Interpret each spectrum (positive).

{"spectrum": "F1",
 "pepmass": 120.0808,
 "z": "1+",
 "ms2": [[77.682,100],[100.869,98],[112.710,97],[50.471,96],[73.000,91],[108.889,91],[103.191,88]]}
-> Ion formula probably C8H10N+. Much of the strong signal is not assigned to this ion. Retention time: 143 s. Energy setting: 30.

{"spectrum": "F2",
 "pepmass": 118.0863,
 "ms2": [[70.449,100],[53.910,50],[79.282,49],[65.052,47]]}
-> Ion formula probably C5H12NO2+. A better scan would help confirm this. Much of the strong signal is not assigned to this ion. Retention time: 143 s. Energy setting: 30.

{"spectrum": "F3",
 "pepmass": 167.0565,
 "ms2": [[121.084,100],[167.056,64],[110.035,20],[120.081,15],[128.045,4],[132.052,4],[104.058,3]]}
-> Composition C6H7N4O2+; not identified further. Much of the strong signal is not assigned to this ion. The spectrum may be mixed. Retention time: 143 s. Energy setting: 30.

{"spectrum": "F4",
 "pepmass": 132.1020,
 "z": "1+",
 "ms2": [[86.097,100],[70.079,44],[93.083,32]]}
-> C6H14NO2+; most likely C6H13NO2 as [M+H]+. No structure assigned. Retention time: 144 s. Energy setting: 30.
Peaks:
86.097 C5H12N+
Structure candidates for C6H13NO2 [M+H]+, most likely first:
Isoleucine, CCC(C)C(N)C(=O)O, p=27%
Leucine, CC(C)CC(N)C(=O)O, p=5%
not listed, p=68%

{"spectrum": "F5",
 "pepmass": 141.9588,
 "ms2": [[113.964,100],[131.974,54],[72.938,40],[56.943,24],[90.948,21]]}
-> Likely inorganic or metal-containing ion. Retention time: 144 s. Energy setting: 30.

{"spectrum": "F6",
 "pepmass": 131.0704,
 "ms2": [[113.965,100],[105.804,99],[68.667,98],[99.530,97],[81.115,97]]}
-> Ion formula probably C6H11O3+. A better scan would help confirm this. Much of the strong signal is not assigned to this ion. The spectrum may be mixed. Retention time: 145 s. Energy setting: 30.

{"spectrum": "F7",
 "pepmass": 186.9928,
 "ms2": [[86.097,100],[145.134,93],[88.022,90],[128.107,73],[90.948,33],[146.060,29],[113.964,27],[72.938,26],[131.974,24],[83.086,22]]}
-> Likely iron adduct ion: FeC5H9NO3+. The spectrum may be mixed. Retention time: 146 s. Energy setting: 30.

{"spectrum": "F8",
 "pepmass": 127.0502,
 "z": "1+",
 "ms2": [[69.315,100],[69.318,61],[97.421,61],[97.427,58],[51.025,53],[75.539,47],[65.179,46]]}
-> Composition C5H7N2O2+; not identified further. May be an in-source fragment. Much of the strong signal is not assigned to this ion. The spectrum may be mixed. Retention time: 147 s. Energy setting: 30.

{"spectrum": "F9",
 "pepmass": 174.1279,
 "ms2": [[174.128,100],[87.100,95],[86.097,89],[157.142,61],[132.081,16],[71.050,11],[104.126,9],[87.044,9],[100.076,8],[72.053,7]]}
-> Composition C12H16N+; not identified further. A better scan would help confirm this. The spectrum may be mixed. Retention time: 147 s. Energy setting: 30.

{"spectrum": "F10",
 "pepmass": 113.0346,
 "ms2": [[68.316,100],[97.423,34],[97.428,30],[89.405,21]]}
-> Ion formula probably C4H5N2O2+. A better scan would help confirm this. Much of the strong signal is not assigned to this ion. The spectrum may be mixed. Retention time: 147 s. Energy setting: 30.

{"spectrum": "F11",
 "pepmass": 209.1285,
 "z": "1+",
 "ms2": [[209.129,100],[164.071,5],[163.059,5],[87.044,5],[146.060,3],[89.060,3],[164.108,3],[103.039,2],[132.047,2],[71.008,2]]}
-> Ion formula probably C11H17N2O2+. A better scan would help confirm this. Retention time: 149 s. Energy setting: 30.
Peaks:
209.129 precursor
164.108 C10H14NO+
164.071 C9H10NO2+
146.060 C9H8NO+
87.044 C4H7O2+

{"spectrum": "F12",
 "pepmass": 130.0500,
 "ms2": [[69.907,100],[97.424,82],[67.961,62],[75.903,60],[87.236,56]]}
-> Ion formula probably C5H8NO3+. Much of the strong signal is not assigned to this ion. The spectrum may be mixed. Retention time: 149 s. Energy setting: 30.

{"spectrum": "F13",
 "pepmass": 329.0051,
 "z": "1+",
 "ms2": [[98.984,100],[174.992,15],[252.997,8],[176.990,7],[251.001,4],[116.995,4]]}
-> Ion formula probably C9H19Cl3O4P+. What was isolated is the M+2 isotope of that ion. Retention time: 149 s. Energy setting: 30.

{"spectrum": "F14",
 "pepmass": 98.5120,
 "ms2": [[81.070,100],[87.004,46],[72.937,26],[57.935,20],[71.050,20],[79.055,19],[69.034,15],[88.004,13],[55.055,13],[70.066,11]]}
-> Unassigned. Retention time: 151 s. Energy setting: 30.

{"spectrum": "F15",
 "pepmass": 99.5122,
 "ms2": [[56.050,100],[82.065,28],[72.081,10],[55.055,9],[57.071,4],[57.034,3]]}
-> Unassigned. The spectrum may be mixed. Retention time: 151 s. Energy setting: 30.

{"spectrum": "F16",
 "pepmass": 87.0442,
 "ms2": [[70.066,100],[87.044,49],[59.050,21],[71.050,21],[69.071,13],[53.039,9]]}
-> Neutral losses: CO to 59.050. Small ions: 71.050 C4H7O+, 59.050 C3H7O+. Retention time: 151 s. Energy setting: 30.

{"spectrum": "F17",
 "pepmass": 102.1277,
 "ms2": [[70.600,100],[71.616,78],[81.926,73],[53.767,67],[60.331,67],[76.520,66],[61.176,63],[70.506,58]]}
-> Ion formula probably C6H16N+. A better scan would help confirm this. Much of the strong signal is not assigned to this ion. The spectrum may be mixed. Retention time: 151 s. Energy setting: 30.

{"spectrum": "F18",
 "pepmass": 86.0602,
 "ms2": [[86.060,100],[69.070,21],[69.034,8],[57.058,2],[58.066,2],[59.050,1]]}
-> C4H8NO+; most likely C4H7NO as [M+H]+. No structure assigned. The spectrum may be mixed. Retention time: 152 s. Energy setting: 30.

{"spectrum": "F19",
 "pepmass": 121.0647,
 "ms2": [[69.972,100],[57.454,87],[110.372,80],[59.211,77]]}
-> Ion formula probably C8H9O+. May be an in-source fragment. Much of the strong signal is not assigned to this ion. The spectrum may be mixed. Retention time: 153 s. Energy setting: 30.

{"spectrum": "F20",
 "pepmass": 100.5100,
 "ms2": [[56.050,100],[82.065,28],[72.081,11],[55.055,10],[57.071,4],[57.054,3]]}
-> No confident match or formula. The spectrum may be mixed. Retention time: 153 s. Energy setting: 30.

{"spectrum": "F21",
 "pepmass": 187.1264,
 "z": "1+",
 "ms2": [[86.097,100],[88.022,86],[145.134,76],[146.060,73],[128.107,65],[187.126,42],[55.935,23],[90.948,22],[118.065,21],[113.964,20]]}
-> Composition C9H19N2S+; not identified further. A better scan would help confirm this. Much of the strong signal is not assigned to this ion. The spectrum may be mixed. Retention time: 154 s. Energy setting: 30.

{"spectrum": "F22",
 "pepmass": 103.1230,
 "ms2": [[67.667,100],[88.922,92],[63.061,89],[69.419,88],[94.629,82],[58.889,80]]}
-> C5H15N2+; most likely C5H14N2 as [M+H]+. No structure assigned. Much of the strong signal is not assigned to this ion. The spectrum may be mixed. Retention time: 155 s. Energy setting: 30.

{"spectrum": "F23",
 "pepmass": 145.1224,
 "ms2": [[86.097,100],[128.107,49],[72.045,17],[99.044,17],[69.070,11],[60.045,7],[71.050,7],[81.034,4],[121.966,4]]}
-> Small ions: 86.097 C5H12N+, 72.045 C3H6NO+, 71.050 C4H7O+, 69.070 C5H9+. Possible markers: 86.097 (leucine or isoleucine immonium). The spectrum may be mixed. Retention time: 156 s. Energy setting: 30.

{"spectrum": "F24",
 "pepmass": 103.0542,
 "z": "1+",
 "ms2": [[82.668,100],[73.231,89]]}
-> Composition C8H7+; not identified further. May be an in-source fragment. Much of the strong signal is not assigned to this ion. Retention time: 156 s. Energy setting: 30.

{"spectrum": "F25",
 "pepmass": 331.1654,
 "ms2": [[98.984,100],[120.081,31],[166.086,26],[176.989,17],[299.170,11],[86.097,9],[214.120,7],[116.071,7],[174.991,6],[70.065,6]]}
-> Composition C18H23N2O4+; not identified further. Much of the strong signal is not assigned to this ion. Retention time: 156 s. Energy setting: 30.

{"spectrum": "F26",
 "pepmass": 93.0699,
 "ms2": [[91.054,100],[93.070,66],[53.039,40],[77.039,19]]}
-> Composition C7H9+; not identified further. Retention time: 157 s. Energy setting: 30.

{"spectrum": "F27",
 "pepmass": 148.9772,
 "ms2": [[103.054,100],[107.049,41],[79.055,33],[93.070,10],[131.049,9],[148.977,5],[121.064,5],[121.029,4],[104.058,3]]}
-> Unknown. The spectrum may be mixed. Retention time: 158 s. Energy setting: 30.

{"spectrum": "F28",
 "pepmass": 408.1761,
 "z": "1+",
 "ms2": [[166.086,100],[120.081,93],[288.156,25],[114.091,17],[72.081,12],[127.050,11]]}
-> Ion formula probably C19H26N3O7+. Retention time: 159 s. Energy setting: 30.
Peaks:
288.156 C12H22N3O5+
166.086 C9H12NO2+
127.050 C5H7N2O2+
120.081 C8H10N+
114.091 C6H12NO+
72.081 C4H10N+

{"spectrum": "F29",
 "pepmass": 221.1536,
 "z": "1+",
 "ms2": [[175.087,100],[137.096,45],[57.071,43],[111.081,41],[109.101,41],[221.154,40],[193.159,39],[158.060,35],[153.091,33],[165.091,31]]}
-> Ion formula probably C14H21O2+. Retention time: 159 s. Energy setting: 30.
Peaks:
221.154 precursor
193.159 C13H21O+
165.091 C10H13O2+
153.091 C9H13O2+
137.096 C9H13O+
111.081 C7H11O+
109.101 C8H13+
57.071 C4H9+
Structure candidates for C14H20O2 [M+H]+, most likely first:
2,2,5,7,8-Pentamethyl-6-chromanol, Cc1c(C)c2c(c(C)c1O)CCC(C)(C)O2, p=26%
butibufen, CCC(C(=O)O)c1ccc(CC(C)C)cc1, p=6%
not listed, p=68%

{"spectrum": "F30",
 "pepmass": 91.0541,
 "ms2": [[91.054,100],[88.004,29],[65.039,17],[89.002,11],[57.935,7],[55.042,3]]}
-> Ion formula probably C7H7+. A better scan would help confirm this. Retention time: 160 s. Energy setting: 30.

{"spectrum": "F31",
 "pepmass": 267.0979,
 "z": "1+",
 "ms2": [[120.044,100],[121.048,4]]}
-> [M+H]+ of C12H14N2O5, probably Aminobenzoyl-glutamate, Nc1ccc(C(=O)NC(CCC(=O)O)C(=O)O)cc1. Retention time: 161 s. Energy setting: 30.
Peaks:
120.044 C7H6NO+
Structure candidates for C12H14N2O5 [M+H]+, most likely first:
Aminobenzoyl-glutamate, Nc1ccc(C(=O)NC(CCC(=O)O)C(=O)O)cc1, p=79%
not listed, p=21%

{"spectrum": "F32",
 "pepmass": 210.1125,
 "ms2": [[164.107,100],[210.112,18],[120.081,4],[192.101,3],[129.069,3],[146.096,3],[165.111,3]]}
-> [M+H]+ of C11H15NO3; best candidate, uncertain: 2-(2-hydroxyethylamino)-3-phenylpropanoic acid, O=C(O)C(Cc1ccccc1)NCCO. Retention time: 163 s. Energy setting: 30.
Peaks:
210.112 precursor
164.107 C10H14NO+
Structure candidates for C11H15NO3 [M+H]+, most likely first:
2-(2-hydroxyethylamino)-3-phenylpropanoic acid, O=C(O)C(Cc1ccccc1)NCCO, p=66%
not listed, p=34%

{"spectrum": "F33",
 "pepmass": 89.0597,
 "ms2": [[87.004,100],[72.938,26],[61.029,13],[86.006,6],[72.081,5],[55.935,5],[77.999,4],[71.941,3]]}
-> C4H9O2+; most likely C4H8O2 as [M+H]+. No structure assigned. Much of the strong signal is not assigned to this ion. The spectrum may be mixed. Retention time: 166 s. Energy setting: 30.

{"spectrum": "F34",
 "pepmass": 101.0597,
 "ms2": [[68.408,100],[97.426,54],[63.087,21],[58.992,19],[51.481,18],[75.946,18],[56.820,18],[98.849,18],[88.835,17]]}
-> C5H9O2+; most likely C5H8O2 as [M+H]+. No structure assigned. Much of the strong signal is not assigned to this ion. The spectrum may be mixed. Retention time: 166 s. Energy setting: 30.

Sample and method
Mass spectrometer: Thermo Scientific Q Exactive Plus
